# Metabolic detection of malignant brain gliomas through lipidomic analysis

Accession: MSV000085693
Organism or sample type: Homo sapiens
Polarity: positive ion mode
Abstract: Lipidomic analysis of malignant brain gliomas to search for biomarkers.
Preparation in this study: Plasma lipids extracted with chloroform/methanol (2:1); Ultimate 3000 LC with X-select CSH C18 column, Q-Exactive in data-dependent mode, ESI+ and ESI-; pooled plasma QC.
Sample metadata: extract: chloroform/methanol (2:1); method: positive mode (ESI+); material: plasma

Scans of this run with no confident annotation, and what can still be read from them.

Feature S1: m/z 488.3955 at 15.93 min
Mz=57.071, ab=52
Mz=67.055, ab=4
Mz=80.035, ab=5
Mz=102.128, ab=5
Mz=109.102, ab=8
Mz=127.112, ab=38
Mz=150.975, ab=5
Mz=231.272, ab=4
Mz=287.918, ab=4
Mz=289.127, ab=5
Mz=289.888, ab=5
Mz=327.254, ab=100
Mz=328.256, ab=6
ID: Fragments: 327.254 C19H35O4+, 127.112 C8H15O+, 57.071 C4H9+. Ion formula probably C27H54NO6+.

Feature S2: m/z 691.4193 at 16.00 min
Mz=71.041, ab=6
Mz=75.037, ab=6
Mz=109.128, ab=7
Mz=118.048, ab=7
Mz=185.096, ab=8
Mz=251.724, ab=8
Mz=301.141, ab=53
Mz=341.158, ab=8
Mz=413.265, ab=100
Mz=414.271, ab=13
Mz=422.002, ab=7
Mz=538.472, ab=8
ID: Ion formula probably C40H60NaO8+. A better scan would help confirm this.

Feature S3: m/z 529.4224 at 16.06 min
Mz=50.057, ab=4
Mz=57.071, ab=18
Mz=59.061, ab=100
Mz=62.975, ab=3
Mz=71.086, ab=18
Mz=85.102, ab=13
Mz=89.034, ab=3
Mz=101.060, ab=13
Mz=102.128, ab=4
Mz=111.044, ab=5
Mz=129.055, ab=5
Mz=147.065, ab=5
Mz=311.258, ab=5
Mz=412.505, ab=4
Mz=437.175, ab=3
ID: Ion formula probably C29H57N2O6+. This ion alone may not settle the call.

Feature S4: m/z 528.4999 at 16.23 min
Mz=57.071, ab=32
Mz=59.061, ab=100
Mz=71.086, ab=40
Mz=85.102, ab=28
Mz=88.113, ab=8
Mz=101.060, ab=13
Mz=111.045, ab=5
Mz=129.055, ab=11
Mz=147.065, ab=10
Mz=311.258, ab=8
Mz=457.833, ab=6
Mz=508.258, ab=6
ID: Assigned ions: 101.060 C5H9O2+, 85.102 C6H13+, 71.086 C5H11+, 57.071 C4H9+. Ion C32H66NO4+, likely [M+NH4]+ of C32H62O4; structure open. Likely class: Fatty Acyls.
Chance of each structure for C32H62O4 [M+NH4]+: bis(11-methyldodecyl) hexanedioate, CC(C)CCCCCCCCCCOC(=O)CCCCC(=O)OCCCCCCCCCCC(C)C (16%); ditridecyl hexanedioate, CCCCCCCCCCCCCOC(=O)CCCCC(=O)OCCCCCCCCCCCCC (12%); none of these (72%)

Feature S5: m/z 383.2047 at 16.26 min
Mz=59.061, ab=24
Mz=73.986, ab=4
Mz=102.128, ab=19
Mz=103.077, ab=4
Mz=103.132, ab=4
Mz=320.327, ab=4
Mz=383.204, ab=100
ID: Ion formula probably C18H32NaO7+. A better scan would help confirm this.

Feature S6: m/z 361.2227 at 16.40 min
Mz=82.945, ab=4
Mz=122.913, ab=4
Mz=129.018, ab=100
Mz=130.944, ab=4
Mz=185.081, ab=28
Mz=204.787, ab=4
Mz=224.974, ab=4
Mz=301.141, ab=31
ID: [M+H]+ of C18H32O7, probably Tributyl citrate, CCCCOC(=O)CC(O)(CC(=O)OCCCC)C(=O)OCCCC. Likely class: Carboxylic acids and derivatives.
Chance of each structure for C18H32O7 [M+H]+: Tributyl citrate, CCCCOC(=O)CC(O)(CC(=O)OCCCC)C(=O)OCCCC (86%); tris(2-methylpropyl) 2-hydroxypropane-1,2,3-tricarboxylate, CC(C)COC(=O)CC(O)(CC(=O)OCC(C)C)C(=O)OCC(C)C (4%); none of these (10%)

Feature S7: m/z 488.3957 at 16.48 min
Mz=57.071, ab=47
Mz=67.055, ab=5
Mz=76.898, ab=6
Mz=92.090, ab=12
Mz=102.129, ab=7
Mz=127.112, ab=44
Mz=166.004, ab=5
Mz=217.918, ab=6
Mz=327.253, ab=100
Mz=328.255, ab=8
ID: Ion formula probably C27H54NO6+.

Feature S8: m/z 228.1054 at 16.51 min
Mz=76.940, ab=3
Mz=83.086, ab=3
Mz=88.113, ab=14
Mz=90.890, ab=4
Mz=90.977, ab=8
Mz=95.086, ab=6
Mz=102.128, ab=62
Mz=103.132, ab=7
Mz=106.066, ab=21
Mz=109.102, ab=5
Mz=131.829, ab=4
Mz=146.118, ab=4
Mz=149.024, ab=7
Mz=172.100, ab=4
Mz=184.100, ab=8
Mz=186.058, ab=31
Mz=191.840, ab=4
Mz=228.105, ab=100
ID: Neutral losses: C3H6 to 186.058. By mass alone: 109.102 C8H13+, 106.066 C7H8N+, 102.128 C6H16N+, 95.086 C7H11+, 88.113 C5H14N+.

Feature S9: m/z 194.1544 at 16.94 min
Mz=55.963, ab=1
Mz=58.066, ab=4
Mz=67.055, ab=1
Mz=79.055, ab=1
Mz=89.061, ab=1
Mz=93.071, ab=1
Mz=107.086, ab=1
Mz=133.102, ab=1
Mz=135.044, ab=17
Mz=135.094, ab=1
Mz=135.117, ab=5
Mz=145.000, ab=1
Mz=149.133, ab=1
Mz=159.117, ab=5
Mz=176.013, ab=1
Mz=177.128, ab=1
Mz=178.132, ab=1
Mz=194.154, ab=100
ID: Ion C12H20NO+, likely [M+H]+ of C12H19NO; structure open.

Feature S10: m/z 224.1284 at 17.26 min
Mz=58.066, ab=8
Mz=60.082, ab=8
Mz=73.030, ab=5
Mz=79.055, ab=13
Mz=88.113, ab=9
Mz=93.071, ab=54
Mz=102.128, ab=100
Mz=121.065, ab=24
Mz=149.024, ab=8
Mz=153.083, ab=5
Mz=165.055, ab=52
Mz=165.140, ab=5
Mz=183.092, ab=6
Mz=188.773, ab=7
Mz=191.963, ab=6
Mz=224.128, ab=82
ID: The ion is C12H18NO3+.
